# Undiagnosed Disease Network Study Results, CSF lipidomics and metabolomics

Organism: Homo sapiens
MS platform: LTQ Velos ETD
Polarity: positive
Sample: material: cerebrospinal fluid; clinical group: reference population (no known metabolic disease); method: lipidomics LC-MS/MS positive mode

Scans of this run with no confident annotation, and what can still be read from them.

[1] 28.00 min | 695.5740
147.1173 3
161.1329 3
327.2304 100 C20H32NaO2+
328.2342 5
369.3527 9 C27H45+
695.5759 80 precursor
Annotation: Likely the lipid CE 20:4 (C47H76O2, [M+Na]+).

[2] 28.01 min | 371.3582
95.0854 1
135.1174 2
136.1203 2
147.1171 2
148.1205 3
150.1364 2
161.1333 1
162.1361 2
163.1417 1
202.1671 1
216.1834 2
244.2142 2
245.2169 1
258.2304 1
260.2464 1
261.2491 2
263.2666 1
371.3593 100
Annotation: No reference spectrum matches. No confident formula. Fragments with one fitting formula: 161.1333 C12H17+, 147.1171 C11H15+, 135.1174 C10H15+, 95.0854 C7H11+.

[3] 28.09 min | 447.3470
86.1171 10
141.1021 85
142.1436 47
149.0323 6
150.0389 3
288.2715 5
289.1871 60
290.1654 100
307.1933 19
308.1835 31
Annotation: Ion formula probably C28H47O4+. A better scan would help confirm this. Some main peaks are unassigned, so the spectrum may be mixed.

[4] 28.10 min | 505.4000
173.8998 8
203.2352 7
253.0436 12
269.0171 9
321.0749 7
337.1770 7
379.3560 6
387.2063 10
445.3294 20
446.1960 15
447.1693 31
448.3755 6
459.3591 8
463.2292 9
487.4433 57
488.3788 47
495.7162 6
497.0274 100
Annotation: Ion formula probably C30H53N2O4+. A better scan would help confirm this.

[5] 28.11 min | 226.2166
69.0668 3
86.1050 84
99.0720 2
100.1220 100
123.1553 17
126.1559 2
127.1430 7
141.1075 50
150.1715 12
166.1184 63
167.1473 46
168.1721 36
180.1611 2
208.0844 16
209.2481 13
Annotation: Ion formula probably C14H28NO+. A better scan would help confirm this. Some main peaks are unassigned, so the spectrum may be mixed.

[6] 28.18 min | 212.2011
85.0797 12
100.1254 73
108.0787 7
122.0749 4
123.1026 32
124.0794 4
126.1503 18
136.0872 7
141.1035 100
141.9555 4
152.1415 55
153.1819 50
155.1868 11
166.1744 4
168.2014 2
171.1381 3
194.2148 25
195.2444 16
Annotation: Ion formula probably C13H26NO+. Some main peaks are unassigned, so the spectrum may be mixed.

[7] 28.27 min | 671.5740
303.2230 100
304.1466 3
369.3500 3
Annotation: The ion is C45H76NaO2+. A better scan would help confirm this. Some main peaks are unassigned, so the spectrum may be mixed.

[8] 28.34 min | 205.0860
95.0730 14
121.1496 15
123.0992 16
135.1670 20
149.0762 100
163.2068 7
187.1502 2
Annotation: The ion is C12H13O3+. A better scan would help confirm this. Some main peaks are unassigned, so the spectrum may be mixed.

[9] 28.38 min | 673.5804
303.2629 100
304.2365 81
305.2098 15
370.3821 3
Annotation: The ion is C45H76NaO2+. The selected precursor is its M+2 isotope peak.

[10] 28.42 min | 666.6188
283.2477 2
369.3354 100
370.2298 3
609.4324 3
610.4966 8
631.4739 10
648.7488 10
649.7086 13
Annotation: Ion formula probably C45H80NO2+. A better scan would help confirm this.

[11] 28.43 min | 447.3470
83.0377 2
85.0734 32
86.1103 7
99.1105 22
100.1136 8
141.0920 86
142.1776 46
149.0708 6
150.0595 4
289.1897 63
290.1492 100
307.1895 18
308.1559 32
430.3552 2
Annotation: Ion formula probably C28H47O4+.

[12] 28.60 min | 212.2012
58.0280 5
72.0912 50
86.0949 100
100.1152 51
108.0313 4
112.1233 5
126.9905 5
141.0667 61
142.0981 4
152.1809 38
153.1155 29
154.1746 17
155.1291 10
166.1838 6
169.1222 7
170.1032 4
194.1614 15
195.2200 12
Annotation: Ion formula probably C13H26NO+.

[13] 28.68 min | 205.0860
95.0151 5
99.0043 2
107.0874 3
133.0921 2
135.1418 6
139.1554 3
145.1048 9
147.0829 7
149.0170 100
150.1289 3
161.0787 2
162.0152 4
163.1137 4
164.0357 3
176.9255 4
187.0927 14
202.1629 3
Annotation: The ion is C12H13O3+. A better scan would help confirm this. Some main peaks are unassigned, so the spectrum may be mixed.

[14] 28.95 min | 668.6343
252.1123 3
283.3232 30
295.8003 3
311.3747 19
317.8703 3
369.3722 100 C24H49O2+
464.4195 3
528.4116 3
539.0441 3
557.3941 3
581.3857 5
606.3014 5
610.3787 7
615.6182 3
633.2096 5
651.2164 12
659.6392 11
660.3139 4
Annotation: Ion formula probably C45H82NO2+.

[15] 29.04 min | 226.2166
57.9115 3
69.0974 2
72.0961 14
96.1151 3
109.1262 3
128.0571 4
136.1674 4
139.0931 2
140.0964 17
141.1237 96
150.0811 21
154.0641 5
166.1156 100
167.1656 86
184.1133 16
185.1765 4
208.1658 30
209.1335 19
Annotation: Ion formula probably C14H28NO+. A better scan would help confirm this.

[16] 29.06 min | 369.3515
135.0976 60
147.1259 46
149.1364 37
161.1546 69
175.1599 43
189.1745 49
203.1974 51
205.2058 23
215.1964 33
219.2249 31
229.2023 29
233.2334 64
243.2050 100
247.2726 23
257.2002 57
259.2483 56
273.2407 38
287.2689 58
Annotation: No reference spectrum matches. No confident formula. Fragments with one fitting formula: 161.1546 C9H21O2+.

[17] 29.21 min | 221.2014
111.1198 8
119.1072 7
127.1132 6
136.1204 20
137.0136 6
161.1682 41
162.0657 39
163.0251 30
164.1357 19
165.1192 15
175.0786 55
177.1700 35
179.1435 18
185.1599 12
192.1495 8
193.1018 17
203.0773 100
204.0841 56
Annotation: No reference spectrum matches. No confident formula.

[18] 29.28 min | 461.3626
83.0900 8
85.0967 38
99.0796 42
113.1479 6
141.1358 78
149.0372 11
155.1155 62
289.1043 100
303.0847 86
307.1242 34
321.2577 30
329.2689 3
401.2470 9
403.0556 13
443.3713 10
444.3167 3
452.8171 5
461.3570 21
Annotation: Ion formula probably C29H49O4+. Another ion of the same compound would help confirm this. Some main peaks are unassigned, so the spectrum may be mixed.

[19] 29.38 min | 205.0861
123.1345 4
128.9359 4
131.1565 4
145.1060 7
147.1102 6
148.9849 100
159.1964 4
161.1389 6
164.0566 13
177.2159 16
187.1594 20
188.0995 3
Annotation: Ion formula probably C12H13O3+. A better scan would help confirm this. Some main peaks are unassigned, so the spectrum may be mixed.

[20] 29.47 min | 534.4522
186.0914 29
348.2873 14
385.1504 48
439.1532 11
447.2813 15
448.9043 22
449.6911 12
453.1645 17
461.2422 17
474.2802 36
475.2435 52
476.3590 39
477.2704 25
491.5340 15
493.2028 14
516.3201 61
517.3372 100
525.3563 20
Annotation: Ion formula probably C33H60NO4+. A better scan would help confirm this.

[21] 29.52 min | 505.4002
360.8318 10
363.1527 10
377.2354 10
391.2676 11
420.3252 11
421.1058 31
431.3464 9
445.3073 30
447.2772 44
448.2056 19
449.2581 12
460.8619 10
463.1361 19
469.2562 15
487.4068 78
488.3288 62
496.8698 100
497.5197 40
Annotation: Ion formula probably C30H53N2O4+. A better scan would help confirm this. Some main peaks are unassigned, so the spectrum may be mixed.

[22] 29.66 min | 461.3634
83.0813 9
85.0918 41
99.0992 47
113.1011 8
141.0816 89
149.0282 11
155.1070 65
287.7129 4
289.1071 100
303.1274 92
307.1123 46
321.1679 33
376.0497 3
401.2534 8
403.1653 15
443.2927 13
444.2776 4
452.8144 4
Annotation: Ion formula probably C29H49O4+. A better scan would help confirm this. Some main peaks are unassigned, so the spectrum may be mixed.

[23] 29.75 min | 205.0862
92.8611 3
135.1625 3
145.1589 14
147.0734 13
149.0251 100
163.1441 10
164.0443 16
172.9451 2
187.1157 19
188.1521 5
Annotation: Ion formula probably C12H13O3+. A better scan would help confirm this. Some main peaks are unassigned, so the spectrum may be mixed.

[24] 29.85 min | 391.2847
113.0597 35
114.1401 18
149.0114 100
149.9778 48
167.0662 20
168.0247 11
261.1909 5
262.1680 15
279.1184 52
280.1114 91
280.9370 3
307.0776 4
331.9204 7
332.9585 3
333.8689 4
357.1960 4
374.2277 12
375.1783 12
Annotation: Ion formula probably C24H39O4+. Some main peaks are unassigned, so the spectrum may be mixed.

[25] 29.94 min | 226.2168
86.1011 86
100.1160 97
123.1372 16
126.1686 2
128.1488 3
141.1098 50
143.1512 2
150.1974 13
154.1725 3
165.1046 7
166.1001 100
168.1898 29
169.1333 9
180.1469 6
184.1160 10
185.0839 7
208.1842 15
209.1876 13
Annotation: Ion formula probably C14H28NO+. A better scan would help confirm this. Some main peaks are unassigned, so the spectrum may be mixed.
